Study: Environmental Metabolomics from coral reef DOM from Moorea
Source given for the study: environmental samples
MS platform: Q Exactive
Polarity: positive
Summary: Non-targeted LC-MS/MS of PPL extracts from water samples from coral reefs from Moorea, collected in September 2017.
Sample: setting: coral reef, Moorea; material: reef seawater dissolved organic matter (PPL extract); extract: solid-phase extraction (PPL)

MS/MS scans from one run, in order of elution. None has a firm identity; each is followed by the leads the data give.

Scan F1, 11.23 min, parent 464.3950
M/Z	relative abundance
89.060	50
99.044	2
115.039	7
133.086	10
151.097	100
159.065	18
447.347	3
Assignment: Fragments with one fitting formula: 159.065 C7H11O4+, 151.097 C6H15O4+, 133.086 C6H13O3+, 115.039 C5H7O3+, 89.060 C4H9O2+. Commonly read as 89.060 (polyethylene glycol unit), though other structures fit. No formula scored well. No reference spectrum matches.

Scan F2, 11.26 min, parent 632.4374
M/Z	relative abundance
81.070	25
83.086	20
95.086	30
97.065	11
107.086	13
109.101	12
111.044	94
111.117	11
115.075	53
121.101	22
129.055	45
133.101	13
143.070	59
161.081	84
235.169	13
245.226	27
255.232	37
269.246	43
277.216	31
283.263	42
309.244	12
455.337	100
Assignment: Fragments with one fitting formula: 161.081 C7H13O4+, 143.070 C7H11O3+, 133.101 C10H13+, 129.055 C6H9O3+, 121.101 C9H13+, 115.075 C6H11O2+, 111.117 C8H15+, 111.044 C6H7O2+, 109.101 C8H13+, 107.086 C8H11+, 97.065 C6H9O+, 95.086 C7H11+, 83.086 C6H11+, 81.070 C6H9+. No formula scored well. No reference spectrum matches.

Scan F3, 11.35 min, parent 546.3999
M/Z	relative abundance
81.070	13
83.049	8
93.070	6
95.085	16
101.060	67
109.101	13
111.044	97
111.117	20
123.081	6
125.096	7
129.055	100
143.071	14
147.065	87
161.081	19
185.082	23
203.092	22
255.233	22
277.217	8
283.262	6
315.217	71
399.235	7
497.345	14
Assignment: Fragments with one fitting formula: 161.081 C7H13O4+, 147.065 C6H11O4+, 143.071 C7H11O3+, 129.055 C6H9O3+, 125.096 C8H13O+, 123.081 C8H11O+, 111.117 C8H15+, 111.044 C6H7O2+, 109.101 C8H13+, 101.060 C5H9O2+, 95.085 C7H11+, 93.070 C7H9+, 83.049 C5H7O+, 81.070 C6H9+. No formula scored well. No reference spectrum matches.

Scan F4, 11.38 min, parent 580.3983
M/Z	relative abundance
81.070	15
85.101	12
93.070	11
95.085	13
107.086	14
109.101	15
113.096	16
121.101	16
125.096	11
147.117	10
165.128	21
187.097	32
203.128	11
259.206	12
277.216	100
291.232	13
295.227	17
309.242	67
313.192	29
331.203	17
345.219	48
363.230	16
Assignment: Fragments with one fitting formula: 165.128 C11H17O+, 147.117 C11H15+, 125.096 C8H13O+, 121.101 C9H13+, 113.096 C7H13O+, 109.101 C8H13+, 107.086 C8H11+, 95.085 C7H11+, 93.070 C7H9+, 85.101 C6H13+, 81.070 C6H9+. No formula scored well. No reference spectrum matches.

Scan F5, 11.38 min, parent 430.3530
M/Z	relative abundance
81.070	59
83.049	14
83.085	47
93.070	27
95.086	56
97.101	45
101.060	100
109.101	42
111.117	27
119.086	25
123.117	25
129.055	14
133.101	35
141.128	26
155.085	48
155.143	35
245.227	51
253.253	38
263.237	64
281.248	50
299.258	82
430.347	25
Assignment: Fragments with one fitting formula: 155.143 C10H19O+, 155.085 C12H11+, 141.128 C9H17O+, 133.101 C10H13+, 129.055 C6H9O3+, 123.117 C9H15+, 119.086 C9H11+, 111.117 C8H15+, 109.101 C8H13+, 101.060 C5H9O2+, 97.101 C7H13+, 95.086 C7H11+, 93.070 C7H9+, 83.085 C6H11+, 83.049 C5H7O+, 81.070 C6H9+. No formula scored well. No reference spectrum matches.

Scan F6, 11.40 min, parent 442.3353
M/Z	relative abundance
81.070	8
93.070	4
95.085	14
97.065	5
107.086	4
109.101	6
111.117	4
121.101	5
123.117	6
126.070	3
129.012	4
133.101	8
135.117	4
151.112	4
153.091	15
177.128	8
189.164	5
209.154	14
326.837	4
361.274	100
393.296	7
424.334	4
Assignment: Fragments with one fitting formula: 153.091 C9H13O2+, 133.101 C10H13+, 123.117 C9H15+, 109.101 C8H13+, 95.085 C7H11+, 81.070 C6H9+. No formula scored well. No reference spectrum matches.

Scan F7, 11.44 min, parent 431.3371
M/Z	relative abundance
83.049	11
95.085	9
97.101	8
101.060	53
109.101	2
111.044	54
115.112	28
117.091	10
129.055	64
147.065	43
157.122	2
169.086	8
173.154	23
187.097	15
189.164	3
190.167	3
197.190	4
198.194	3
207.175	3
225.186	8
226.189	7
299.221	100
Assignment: Fragments with one fitting formula: 173.154 C10H21O2+, 147.065 C6H11O4+, 129.055 C6H9O3+, 117.091 C6H13O2+, 115.112 C7H15O+, 111.044 C6H7O2+, 101.060 C5H9O2+, 97.101 C7H13+, 95.085 C7H11+, 83.049 C5H7O+. No formula scored well. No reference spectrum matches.

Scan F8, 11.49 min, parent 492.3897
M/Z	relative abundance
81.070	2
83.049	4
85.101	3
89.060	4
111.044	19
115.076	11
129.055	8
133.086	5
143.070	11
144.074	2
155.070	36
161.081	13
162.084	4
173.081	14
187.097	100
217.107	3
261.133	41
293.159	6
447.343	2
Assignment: Fragments with one fitting formula: 173.081 C8H13O4+, 161.081 C7H13O4+, 155.070 C8H11O3+, 143.070 C7H11O3+, 133.086 C6H13O3+, 129.055 C6H9O3+, 115.076 C6H11O2+, 111.044 C6H7O2+. No formula scored well. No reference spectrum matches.

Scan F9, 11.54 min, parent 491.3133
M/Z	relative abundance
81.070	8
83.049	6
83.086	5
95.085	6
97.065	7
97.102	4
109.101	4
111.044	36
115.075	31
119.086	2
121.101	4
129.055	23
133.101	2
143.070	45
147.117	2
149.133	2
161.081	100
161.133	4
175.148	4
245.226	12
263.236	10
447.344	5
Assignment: Fragments with one fitting formula: 161.081 C7H13O4+, 143.070 C7H11O3+, 129.055 C6H9O3+, 115.075 C6H11O2+, 111.044 C6H7O2+, 97.065 C6H9O+, 95.085 C7H11+, 83.049 C5H7O+, 81.070 C6H9+. No formula scored well. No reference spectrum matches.

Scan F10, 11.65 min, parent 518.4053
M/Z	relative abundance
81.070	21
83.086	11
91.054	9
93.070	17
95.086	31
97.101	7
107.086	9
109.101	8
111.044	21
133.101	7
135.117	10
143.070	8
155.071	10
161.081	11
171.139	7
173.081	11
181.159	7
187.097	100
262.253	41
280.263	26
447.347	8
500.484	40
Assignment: Fragments with one fitting formula: 173.081 C8H13O4+, 171.139 C10H19O2+, 161.081 C7H13O4+, 155.071 C8H11O3+, 143.070 C7H11O3+, 135.117 C10H15+, 133.101 C10H13+, 111.044 C6H7O2+, 109.101 C8H13+, 107.086 C8H11+, 97.101 C7H13+, 95.086 C7H11+, 93.070 C7H9+, 91.054 C7H7+, 83.086 C6H11+, 81.070 C6H9+. No formula scored well. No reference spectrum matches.

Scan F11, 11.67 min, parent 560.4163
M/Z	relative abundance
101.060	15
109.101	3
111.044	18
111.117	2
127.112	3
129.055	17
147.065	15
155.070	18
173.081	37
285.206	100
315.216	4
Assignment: Fragments with one fitting formula: 173.081 C8H13O4+, 155.070 C8H11O3+, 147.065 C6H11O4+, 129.055 C6H9O3+, 111.044 C6H7O2+, 101.060 C5H9O2+. No formula scored well. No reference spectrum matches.

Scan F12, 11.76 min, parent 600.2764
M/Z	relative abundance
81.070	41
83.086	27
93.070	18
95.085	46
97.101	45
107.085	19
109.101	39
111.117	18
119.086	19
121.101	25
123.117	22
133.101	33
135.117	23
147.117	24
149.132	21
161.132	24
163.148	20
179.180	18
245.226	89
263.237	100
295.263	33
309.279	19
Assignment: Fragments with one fitting formula: 163.148 C12H19+, 161.132 C12H17+, 149.132 C11H17+, 147.117 C11H15+, 135.117 C10H15+, 133.101 C10H13+, 123.117 C9H15+, 121.101 C9H13+, 119.086 C9H11+, 111.117 C8H15+, 109.101 C8H13+, 107.085 C8H11+, 97.101 C7H13+, 95.085 C7H11+, 93.070 C7H9+, 83.086 C6H11+, 81.070 C6H9+. No formula scored well. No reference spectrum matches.

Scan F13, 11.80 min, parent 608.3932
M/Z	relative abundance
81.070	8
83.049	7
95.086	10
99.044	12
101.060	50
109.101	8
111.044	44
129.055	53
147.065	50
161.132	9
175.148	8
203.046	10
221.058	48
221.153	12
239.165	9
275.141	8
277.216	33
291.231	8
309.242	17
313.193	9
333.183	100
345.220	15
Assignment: Fragments with one fitting formula: 161.132 C12H17+, 147.065 C6H11O4+, 129.055 C6H9O3+, 111.044 C6H7O2+, 109.101 C8H13+, 101.060 C5H9O2+, 99.044 C5H7O2+, 95.086 C7H11+, 83.049 C5H7O+, 81.070 C6H9+. No formula scored well. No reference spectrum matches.

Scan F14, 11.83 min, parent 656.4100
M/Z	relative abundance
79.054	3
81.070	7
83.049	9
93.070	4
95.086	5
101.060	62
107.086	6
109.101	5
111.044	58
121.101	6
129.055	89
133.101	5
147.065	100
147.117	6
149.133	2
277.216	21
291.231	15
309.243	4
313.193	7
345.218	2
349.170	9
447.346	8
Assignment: Fragments with one fitting formula: 147.117 C11H15+, 147.065 C6H11O4+, 129.055 C6H9O3+, 121.101 C9H13+, 111.044 C6H7O2+, 107.086 C8H11+, 101.060 C5H9O2+, 95.086 C7H11+, 83.049 C5H7O+, 81.070 C6H9+. No formula scored well. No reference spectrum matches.

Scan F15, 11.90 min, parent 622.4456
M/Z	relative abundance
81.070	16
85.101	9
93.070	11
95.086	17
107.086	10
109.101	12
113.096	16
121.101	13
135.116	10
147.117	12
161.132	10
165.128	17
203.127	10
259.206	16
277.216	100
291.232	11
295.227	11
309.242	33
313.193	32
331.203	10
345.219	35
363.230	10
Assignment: Fragments with one fitting formula: 165.128 C11H17O+, 161.132 C12H17+, 147.117 C11H15+, 135.116 C10H15+, 121.101 C9H13+, 113.096 C7H13O+, 109.101 C8H13+, 107.086 C8H11+, 95.086 C7H11+, 93.070 C7H9+, 85.101 C6H13+, 81.070 C6H9+. No formula scored well. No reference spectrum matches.
